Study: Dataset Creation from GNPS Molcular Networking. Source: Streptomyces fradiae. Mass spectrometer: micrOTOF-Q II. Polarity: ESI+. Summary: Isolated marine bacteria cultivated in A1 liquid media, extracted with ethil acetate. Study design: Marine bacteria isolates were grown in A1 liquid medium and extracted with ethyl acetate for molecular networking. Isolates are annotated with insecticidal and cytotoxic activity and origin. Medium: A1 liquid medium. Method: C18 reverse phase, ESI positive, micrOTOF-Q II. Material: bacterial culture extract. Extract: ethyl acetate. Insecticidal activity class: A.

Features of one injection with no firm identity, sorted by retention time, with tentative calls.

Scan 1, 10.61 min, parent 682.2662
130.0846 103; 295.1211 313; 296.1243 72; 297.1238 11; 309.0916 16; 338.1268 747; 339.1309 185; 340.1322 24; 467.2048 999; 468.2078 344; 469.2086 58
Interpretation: Tentative formulas, best first: C39H40NO10+ (100% of fragment height). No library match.

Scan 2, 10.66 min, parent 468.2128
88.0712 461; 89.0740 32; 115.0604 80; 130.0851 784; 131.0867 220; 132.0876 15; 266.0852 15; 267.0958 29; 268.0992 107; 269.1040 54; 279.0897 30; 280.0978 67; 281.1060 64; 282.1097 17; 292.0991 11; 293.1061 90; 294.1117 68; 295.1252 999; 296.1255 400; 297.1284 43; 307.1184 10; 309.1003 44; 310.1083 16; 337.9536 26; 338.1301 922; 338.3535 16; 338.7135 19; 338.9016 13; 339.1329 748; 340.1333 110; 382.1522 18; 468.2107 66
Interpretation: Tentative formulas, best first: C25H30N3O6+ (86% of fragment height). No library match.

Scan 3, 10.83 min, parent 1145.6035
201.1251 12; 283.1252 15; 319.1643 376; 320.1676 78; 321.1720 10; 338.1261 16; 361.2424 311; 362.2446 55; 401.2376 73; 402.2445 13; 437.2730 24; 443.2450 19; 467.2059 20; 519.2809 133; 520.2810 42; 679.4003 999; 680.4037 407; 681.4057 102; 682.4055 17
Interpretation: [M+H]+ of C59H88N2O20; a weak lead is efrotomycin, CC=CC=CC1OC(O)(C(CC)C(=O)NCC=CC=C(C)C(OC)C(C)C2OC(C=CC=CC=C(C)C(=O)c3c(O)ccn(C)c3=O)C(O)C2O)C(O)C(OC2OC(C)C(OC3OC(C)C(OC)C(O)C3OC)C(OC)C2O)C1(C)C or something close to it. Estimated probability 0.59.
Possible structures for C59H88N2O20 [M+H]+ (probability): efrotomycin, CC=CC=CC1OC(O)(C(CC)C(=O)NCC=CC=C(C)C(OC)C(C)C2OC(C=CC=CC=C(C)C(=O)c3c(O)ccn(C)c3=O)C(O)C2O)C(O)C(OC2OC(C)C(OC3OC(C)C(OC)C(O)C3OC)C(OC)C2O)C1(C)C: 0.59; other: 0.41

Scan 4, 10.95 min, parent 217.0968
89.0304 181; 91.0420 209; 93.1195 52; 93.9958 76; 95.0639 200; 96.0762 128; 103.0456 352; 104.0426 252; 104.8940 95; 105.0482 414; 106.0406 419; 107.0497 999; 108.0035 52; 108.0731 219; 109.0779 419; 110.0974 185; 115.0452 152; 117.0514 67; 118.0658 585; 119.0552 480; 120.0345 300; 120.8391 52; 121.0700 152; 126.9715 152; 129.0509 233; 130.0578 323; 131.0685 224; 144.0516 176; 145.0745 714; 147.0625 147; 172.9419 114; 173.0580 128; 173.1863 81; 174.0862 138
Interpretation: Low-mass fragments fit 110.0974 C7H12N+. Tentative formulas, best first: C12H13N2O2+ (36% of fragment height). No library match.

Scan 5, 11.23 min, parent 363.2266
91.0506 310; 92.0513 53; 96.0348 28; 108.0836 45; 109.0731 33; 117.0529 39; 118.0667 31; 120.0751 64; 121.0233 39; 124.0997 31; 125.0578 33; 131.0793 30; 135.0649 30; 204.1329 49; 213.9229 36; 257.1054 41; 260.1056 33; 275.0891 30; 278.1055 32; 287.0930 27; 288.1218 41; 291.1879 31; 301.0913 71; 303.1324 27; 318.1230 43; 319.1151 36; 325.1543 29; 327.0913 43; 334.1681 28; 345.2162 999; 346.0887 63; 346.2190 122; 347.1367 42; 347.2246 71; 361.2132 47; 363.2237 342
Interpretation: Neutral losses: H2O to 345.2162. Tentative formulas, best first: C20H31N2O4+ (43% of fragment height). Top candidate: [M+H]+ of C20H30N2O4. If C20H31N2O4+: fragments: 345.2162 C20H29N2O3+, 91.0506 C2H7N2O2+. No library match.

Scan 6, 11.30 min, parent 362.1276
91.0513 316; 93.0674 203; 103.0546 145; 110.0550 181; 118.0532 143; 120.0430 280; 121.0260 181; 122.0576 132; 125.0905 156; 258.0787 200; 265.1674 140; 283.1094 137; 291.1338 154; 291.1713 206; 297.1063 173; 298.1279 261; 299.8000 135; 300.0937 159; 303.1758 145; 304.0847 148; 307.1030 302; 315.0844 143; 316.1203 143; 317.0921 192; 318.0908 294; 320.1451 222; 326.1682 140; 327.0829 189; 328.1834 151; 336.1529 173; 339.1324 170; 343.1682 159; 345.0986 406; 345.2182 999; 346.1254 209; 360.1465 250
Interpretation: Neutral losses: NH3 to 345.0986, CH2O2 to 316.1203. No formula scored well. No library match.

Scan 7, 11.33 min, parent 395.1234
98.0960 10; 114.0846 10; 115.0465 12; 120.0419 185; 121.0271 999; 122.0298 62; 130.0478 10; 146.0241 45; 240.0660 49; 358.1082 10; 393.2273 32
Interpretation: Tentative formulas, best first: C21H19N2O6+ (83% of fragment height). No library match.

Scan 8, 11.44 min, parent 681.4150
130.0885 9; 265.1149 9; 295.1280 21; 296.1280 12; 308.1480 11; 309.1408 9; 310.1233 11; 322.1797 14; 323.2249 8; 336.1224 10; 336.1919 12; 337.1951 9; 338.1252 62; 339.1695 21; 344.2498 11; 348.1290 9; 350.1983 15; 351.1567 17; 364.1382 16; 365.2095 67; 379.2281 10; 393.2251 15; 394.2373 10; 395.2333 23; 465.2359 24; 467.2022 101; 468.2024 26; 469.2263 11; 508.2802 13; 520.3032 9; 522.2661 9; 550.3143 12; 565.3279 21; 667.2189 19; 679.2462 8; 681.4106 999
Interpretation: Likely formula C31H58N6O9 ([M+Na]+, ion C31H58N6NaO9+). Another ion of the same compound would help confirm this. Estimated probability 0.77.
Peaks: 465.2359 C19H34N6NaO6+; 467.2022 C20H32N2NaO9+; 468.2024 C18H31N5NaO8+; 522.2661 C25H41NNaO9+ (loss of C6H17N5); 681.4106 C31H58N6NaO9+ (precursor)

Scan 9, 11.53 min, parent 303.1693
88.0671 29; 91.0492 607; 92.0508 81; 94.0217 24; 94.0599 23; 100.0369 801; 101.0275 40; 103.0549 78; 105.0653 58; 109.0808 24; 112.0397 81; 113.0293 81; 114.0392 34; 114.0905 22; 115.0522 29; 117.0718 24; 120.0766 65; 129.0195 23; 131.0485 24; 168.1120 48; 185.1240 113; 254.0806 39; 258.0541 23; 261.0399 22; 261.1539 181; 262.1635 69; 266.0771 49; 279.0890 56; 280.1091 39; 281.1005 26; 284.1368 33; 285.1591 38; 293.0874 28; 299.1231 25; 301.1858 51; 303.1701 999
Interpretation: Tentative formulas, best first: C17H23N2O3+ (60% of fragment height). Top candidate: [M+H]+ of C17H22N2O3. If C17H23N2O3+: main product ions: 285.1591 C17H21N2O2+, 112.0397 C5H6NO2+, 105.0653 C3H9N2O2+, 103.0549 C8H7+, 100.0369 C4H6NO2+, 91.0492 C2H7N2O2+. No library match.

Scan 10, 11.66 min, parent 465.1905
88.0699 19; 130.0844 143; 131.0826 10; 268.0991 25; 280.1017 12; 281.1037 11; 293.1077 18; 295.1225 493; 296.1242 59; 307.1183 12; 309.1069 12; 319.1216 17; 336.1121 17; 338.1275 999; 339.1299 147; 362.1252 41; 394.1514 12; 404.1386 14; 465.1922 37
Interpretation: Tentative composition C28H25N4O3+. Another ion of the same compound would help confirm this. Estimated probability 0.88.
Peaks: 295.1225 C21H15N2+ (loss of C7H10N2O3); 338.1275 C22H16N3O+ (loss of C6H9NO2); 362.1252 C24H16N3O+ (loss of C4H9NO2); 465.1922 C28H25N4O3+ (precursor)

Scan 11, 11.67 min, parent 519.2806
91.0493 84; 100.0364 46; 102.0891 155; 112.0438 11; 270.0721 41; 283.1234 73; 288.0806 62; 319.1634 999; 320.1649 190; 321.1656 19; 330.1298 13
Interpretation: Tentative composition C26H39N4O7+. Estimated probability 0.66.
Peaks: 91.0493 C2H7N2O2+; 288.0806 C10H14N3O7+

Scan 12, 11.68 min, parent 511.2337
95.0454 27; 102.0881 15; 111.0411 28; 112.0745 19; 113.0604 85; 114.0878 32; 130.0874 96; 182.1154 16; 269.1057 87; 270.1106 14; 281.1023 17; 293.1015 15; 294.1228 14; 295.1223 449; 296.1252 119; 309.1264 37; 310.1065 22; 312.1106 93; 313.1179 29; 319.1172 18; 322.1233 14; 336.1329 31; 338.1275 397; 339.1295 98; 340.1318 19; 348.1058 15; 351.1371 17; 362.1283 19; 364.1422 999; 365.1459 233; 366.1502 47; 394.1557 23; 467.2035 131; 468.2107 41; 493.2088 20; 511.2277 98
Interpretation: Likely formula C30H30N4O4 ([M+H]+, ion C30H31N4O4+). Likely class: Indoles and derivatives. Estimated probability 0.75.
Peaks: 113.0604 C6H9O2+; 130.0874 C6H12NO2+; 269.1057 C19H13N2+; 295.1223 C21H15N2+; 312.1106 C20H14N3O+ (loss of C10H17NO3); 338.1275 C22H16N3O+ (loss of C8H15NO3); 364.1422 C24H18N3O+ (loss of C6H13NO3); 467.2035 C28H27N4O3+ (loss of C2H4O)

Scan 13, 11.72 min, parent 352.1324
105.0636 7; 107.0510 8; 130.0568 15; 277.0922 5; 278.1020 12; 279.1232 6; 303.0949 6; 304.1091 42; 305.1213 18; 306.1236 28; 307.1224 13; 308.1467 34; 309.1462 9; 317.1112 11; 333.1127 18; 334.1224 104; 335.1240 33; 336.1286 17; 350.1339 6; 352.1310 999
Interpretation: Neutral losses: H2O to 334.1224, CH2O2 to 306.1236. Low-mass fragments fit 105.0636 C3H9N2O2+. No formula scored well. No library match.

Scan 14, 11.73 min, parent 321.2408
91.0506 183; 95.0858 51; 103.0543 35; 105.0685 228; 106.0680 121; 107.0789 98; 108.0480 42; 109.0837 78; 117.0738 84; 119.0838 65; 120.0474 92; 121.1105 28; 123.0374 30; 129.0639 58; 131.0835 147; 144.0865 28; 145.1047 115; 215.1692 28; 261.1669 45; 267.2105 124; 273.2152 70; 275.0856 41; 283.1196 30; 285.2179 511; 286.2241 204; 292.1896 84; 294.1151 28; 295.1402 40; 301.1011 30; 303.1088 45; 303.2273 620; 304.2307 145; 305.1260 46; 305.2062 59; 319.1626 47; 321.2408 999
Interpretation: Tentative composition C20H33O3+. Estimated probability 0.88.
Peaks: 95.0858 C7H11+; 103.0543 C8H7+; 105.0685 C8H9+; 119.0838 C9H11+; 131.0835 C10H11+ (loss of C10H22O3); 267.2105 C20H27+ (loss of 3 H2O); 285.2179 C20H29O+ (loss of 2 H2O); 303.2273 C20H31O2+ (loss of H2O); 305.2062 C19H29O3+ (loss of CH4); 321.2408 C20H33O3+ (precursor)

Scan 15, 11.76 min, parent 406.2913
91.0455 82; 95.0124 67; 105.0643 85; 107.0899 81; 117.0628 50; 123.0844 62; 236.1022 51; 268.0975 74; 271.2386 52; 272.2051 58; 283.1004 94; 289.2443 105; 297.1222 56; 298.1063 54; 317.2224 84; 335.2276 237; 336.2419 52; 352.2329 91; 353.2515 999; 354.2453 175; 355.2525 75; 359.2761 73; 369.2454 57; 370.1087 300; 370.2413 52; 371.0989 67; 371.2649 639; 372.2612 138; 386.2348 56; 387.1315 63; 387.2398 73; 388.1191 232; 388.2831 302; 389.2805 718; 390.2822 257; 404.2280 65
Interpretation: Tentative composition C24H40NO4+. This scan alone may not settle the call. Some main peaks are unassigned, so the spectrum may be mixed.

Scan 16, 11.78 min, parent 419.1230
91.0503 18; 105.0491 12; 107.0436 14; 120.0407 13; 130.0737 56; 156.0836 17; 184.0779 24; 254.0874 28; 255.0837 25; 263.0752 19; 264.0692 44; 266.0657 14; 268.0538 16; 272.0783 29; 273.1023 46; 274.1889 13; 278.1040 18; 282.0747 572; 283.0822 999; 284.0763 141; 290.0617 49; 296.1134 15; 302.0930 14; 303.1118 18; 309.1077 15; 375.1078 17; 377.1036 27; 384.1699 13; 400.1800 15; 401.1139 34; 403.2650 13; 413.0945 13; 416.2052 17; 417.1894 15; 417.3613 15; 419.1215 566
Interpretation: Tentative formulas, best first: C23H19N2O6+ (92% of fragment height); C15H23N4O8S+ (97% of fragment height). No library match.
